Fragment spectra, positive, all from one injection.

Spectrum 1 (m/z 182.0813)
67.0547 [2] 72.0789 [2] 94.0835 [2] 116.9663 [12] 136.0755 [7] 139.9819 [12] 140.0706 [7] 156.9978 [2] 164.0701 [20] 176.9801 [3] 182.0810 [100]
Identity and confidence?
Best ion formula, uncertain: C9H12NO3+. Estimated probability 0.79. RT 3.6 min.
Possible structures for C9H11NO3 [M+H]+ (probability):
  1-(2-amino-6-hydroxy-4-methoxyphenyl)ethanone, COc1cc(N)c(C(C)=O)c(O)c1 (6%)
  CC(=O)c1c(CO)cnc(C)c1O (6%)
  3-acetyl-4-hydroxy-1,6-dimethylpyridin-2-one, CC(=O)c1c(O)cc(C)n(C)c1=O (5%)
  none of these (83%)
Peak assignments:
  m/z 182.0810 precursor
  m/z 164.0701 C9H10NO2+ (loss of H2O)
  m/z 140.0706 C7H10NO2+ (loss of C2H2O)
  m/z 136.0755 C8H10NO+ (loss of CH2O2)
  m/z 67.0547 C5H7+ (loss of C4H5NO3)

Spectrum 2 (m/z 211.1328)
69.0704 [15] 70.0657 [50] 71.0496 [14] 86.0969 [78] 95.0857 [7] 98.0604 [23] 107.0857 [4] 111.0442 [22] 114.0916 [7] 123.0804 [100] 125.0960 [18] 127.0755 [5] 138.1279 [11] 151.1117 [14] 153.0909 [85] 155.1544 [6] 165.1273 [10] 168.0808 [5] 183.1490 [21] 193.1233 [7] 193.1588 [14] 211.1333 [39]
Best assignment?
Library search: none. Formula: undetermined. Mass differences fit C2H4O2 to 151.1117. By mass alone: 165.1273 C11H17O+, 151.1117 C10H15O+, 138.1279 C9H16N+, 125.0960 C8H13O+, 123.0804 C8H11O+, 111.0442 C6H7O2+, 95.0857 C7H11+, 86.0969 C5H12N+, 71.0496 C4H7O+, 69.0704 C5H9+. Commonly read as 86.0969 (leucine or isoleucine immonium), though other structures fit. RT 3.7 min.

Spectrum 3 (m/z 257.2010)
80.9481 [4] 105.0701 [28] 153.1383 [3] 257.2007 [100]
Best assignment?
C17H25N2+; most likely C17H24N2 as [M+H]+. No structure assigned. Estimated probability 0.87. RT 3.7 min.
Peak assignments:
  m/z 257.2007 precursor
  m/z 153.1383 C9H17N2+ (loss of C8H8)
  m/z 105.0701 C8H9+ (loss of C9H16N2)

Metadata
Species: Escherichia coli
MS platform: Q Exactive HF
Preparation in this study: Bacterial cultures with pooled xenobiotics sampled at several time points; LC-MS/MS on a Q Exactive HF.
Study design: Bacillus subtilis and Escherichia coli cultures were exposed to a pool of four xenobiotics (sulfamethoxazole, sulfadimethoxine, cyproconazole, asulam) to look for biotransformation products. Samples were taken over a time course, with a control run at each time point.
Sample: time: time point 0; method: Q Exactive HF
Dataset: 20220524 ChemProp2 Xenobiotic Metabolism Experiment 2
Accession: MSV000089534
